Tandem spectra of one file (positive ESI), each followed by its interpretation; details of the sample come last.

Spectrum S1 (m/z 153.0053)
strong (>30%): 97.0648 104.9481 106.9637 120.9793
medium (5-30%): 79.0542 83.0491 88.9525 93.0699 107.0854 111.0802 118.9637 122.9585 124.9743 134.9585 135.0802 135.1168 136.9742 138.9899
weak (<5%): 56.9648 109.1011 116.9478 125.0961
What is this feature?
Reads as inorganic or metal-containing ion. A better scan would help confirm this. Elutes at 17.9 min.

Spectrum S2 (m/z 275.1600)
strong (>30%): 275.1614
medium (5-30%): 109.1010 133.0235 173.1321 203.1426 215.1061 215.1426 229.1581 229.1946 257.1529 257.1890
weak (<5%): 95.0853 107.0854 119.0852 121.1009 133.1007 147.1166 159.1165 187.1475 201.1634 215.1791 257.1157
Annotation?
Best ion formula, uncertain: C15H24NaO3+. This ion alone may not settle the call. Elutes at 17.9 min.
Assigned peaks: 275.1614 C15H24NaO3+ (precursor) | 215.1426 C15H19O+ (loss of H5NaO2) | 203.1426 C14H19O+ (loss of CH5NaO2) | 201.1634 C15H21+ (loss of H3NaO3) | 187.1475 C14H19+ (loss of CH5NaO3) | 173.1321 C13H17+ (loss of C2H7NaO3) | 159.1165 C12H15+ (loss of C3H9NaO3) | 147.1166 C11H15+ (loss of C4H9NaO3) | 133.1007 C10H13+ (loss of C5H11NaO3) | 121.1009 C9H13+ (loss of C6H11NaO3) | 119.0852 C9H11+ (loss of C6H13NaO3) | 109.1010 C8H13+ (loss of C7H11NaO3) | 107.0854 C8H11+ (loss of C7H13NaO3) | 95.0853 C7H11+ (loss of C8H13NaO3)

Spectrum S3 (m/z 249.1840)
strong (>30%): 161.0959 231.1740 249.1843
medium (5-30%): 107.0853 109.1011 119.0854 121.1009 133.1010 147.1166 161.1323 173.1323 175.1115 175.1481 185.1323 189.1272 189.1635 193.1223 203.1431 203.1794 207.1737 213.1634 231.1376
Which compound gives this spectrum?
Likely formula C16H24O2 ([M+H]+, ion C16H25O2+). Elutes at 17.9 min.
Assigned peaks: 249.1843 C16H25O2+ (precursor) | 231.1740 C16H23O+ (loss of H2O) | 213.1634 C16H21+ (loss of 2 H2O) | 207.1737 C14H23O+ (loss of C2H2O) | 203.1794 C15H23+ (loss of CH2O2) | 203.1431 C14H19O+ (loss of C2H6O) | 193.1223 C12H17O2+ (loss of C4H8) | 189.1635 C14H21+ (loss of C2H4O2) | 189.1272 C13H17O+ (loss of C3H8O) | 185.1323 C14H17+ (loss of C2H8O2) | 175.1481 C13H19+ (loss of C3H6O2) | 175.1115 C12H15O+ (loss of C4H10O) | 173.1323 C13H17+ (loss of C3H8O2) | 161.1323 C12H17+ (loss of C4H8O2) | 161.0959 C11H13O+ (loss of C5H12O) | 147.1166 C11H15+ (loss of C5H10O2) | 133.1010 C10H13+ (loss of C6H12O2) | 121.1009 C9H13+ (loss of C7H12O2) | 119.0854 C9H11+ (loss of C7H14O2) | 109.1011 C8H13+ (loss of C8H12O2) | 107.0853 C8H11+ (loss of C8H14O2)

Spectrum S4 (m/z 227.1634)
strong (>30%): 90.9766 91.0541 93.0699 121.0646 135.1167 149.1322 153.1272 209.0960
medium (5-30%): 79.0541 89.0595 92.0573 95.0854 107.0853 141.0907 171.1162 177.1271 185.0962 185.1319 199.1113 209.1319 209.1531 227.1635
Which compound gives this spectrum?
Likely formula C13H22O3 ([M+H]+, ion C13H23O3+). Elutes at 17.9 min.
Assigned peaks: 227.1635 C13H23O3+ (precursor) | 209.1531 C13H21O2+ (loss of H2O) | 177.1271 C12H17O+ (loss of CH6O2) | 153.1272 C10H17O+ (loss of C3H6O2) | 149.1322 C11H17+ (loss of C2H6O3) | 141.0907 C8H13O2+ (loss of C5H10O) | 135.1167 C10H15+ (loss of C3H8O3) | 121.0646 C8H9O+ (loss of C5H14O2) | 107.0853 C8H11+ (loss of C5H12O3) | 95.0854 C7H11+ (loss of C6H12O3) | 93.0699 C7H9+ (loss of C6H14O3) | 91.0541 C7H7+ (loss of C6H16O3) | 79.0541 C6H7+ (loss of C7H16O3)
Chance of each structure for C13H22O3 [M+H]+: Methyl dihydrojasmonate, CCCCCC1C(=O)CCC1CC(=O)OC: 13% | none of these: 87%

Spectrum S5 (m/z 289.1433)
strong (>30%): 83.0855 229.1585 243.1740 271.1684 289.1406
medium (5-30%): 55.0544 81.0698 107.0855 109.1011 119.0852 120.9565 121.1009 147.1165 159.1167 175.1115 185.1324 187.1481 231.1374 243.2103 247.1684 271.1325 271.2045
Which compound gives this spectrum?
Best ion formula, uncertain: C17H21O4+. A better scan would help confirm this. Elutes at 17.9 min.
Assigned peaks: 289.1406 C17H21O4+ (precursor) | 271.1325 C17H19O3+ (loss of H2O) | 231.1374 C15H19O2+ (loss of C2H2O2) | 187.1481 C14H19+ (loss of C3H2O4) | 185.1324 C14H17+ (loss of C3H4O4) | 175.1115 C12H15O+ (loss of C5H6O3) | 159.1167 C12H15+ (loss of C5H6O4) | 147.1165 C11H15+ (loss of C6H6O4) | 121.1009 C9H13+ (loss of C8H8O4) | 119.0852 C9H11+ (loss of C8H10O4) | 109.1011 C8H13+ (loss of C9H8O4) | 107.0855 C8H11+ (loss of C9H10O4) | 83.0855 C6H11+ | 81.0698 C6H9+ | 55.0544 C4H7+

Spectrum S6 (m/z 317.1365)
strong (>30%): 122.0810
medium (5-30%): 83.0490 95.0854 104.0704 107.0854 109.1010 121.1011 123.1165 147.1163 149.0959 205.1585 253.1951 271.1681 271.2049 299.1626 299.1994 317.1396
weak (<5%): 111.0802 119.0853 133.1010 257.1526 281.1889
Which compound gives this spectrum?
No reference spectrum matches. No formula scored well. Small ions: 149.0959 C10H13O+, 147.1163 C11H15+, 123.1165 C9H15+, 122.0810 C4H12NO3+, 121.1011 C9H13+, 109.1010 C8H13+, 107.0854 C8H11+, 104.0704 C4H10NO2+, 95.0854 C7H11+, 83.0490 C5H7O+. Elutes at 17.9 min.

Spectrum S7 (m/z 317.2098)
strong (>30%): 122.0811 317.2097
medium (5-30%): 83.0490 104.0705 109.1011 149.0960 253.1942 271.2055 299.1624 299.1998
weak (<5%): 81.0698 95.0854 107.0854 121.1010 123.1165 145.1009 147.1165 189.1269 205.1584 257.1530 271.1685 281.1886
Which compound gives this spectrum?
Best ion formula, uncertain: C20H29O3+. Elutes at 17.9 min.

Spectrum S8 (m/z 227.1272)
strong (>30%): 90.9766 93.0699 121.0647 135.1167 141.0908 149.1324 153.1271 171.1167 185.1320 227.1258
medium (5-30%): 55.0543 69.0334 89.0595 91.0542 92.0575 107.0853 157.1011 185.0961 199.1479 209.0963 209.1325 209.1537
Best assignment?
Composition C12H19O4+; not identified further. A better scan would help confirm this. Elutes at 17.9 min.
Assigned peaks: 227.1258 C12H19O4+ (precursor) | 153.1271 C10H17O+ (loss of C2H2O3) | 149.1324 C11H17+ (loss of CH2O4) | 141.0908 C8H13O2+ (loss of C4H6O2) | 135.1167 C10H15+ (loss of C2H4O4) | 121.0647 C8H9O+ (loss of C4H10O3) | 107.0853 C8H11+ (loss of C4H8O4) | 93.0699 C7H9+ (loss of C5H10O4) | 91.0542 C7H7+ (loss of C5H12O4) | 89.0595 C4H9O2+ (loss of C8H10O2) | 69.0334 C4H5O+ (loss of C8H14O3) | 55.0543 C4H7+ (loss of C8H12O4)

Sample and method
Mass spectrometer: Q Exactive HF
Sample: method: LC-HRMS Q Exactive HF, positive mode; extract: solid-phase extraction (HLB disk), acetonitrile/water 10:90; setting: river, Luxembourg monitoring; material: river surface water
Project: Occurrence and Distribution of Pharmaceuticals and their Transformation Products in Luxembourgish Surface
